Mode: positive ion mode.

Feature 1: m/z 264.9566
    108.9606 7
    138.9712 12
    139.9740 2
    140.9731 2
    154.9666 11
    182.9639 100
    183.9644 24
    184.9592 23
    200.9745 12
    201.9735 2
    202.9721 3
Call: Likely inorganic or metal-containing ion. RT = 36 s

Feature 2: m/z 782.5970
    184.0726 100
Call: Tentative composition C45H85NO7P+. RT = 467 s

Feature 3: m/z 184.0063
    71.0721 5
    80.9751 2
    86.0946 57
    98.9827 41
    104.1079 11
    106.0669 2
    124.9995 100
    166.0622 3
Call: Likely inorganic or metal-containing ion. This scan alone may not settle the call. RT = 57 s

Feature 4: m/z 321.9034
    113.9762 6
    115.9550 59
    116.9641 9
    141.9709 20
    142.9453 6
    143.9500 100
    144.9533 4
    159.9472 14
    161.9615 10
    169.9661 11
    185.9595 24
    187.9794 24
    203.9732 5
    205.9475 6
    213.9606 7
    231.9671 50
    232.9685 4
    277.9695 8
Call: Likely inorganic or metal-containing ion. RT = 101 s

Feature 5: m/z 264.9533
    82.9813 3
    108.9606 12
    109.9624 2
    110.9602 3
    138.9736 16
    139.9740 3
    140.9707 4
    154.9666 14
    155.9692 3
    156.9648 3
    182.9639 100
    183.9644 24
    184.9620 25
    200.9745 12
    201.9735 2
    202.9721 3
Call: Likely inorganic or metal-containing ion. RT = 35 s

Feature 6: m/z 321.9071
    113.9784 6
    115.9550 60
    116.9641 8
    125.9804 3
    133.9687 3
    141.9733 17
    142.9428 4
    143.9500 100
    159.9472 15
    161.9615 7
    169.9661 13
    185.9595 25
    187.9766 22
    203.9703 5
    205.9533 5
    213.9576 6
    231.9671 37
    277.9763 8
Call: Likely inorganic or metal-containing ion. RT = 96 s

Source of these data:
Species: Syzygium samarangense
Instrument: Xevo G2-S QTof
Study design: Water decoctions of plant biowaste (fruit peels, bark, leaves) were profiled by untargeted LC-MS/MS to find dye compounds. The design compares chemical profiles between plant species.
Run details: extract: hot water (100 °C, 30 min); material: fruit peel water extract; latitude and longitude as deposited: 32.88 N, 117.23 W
Study: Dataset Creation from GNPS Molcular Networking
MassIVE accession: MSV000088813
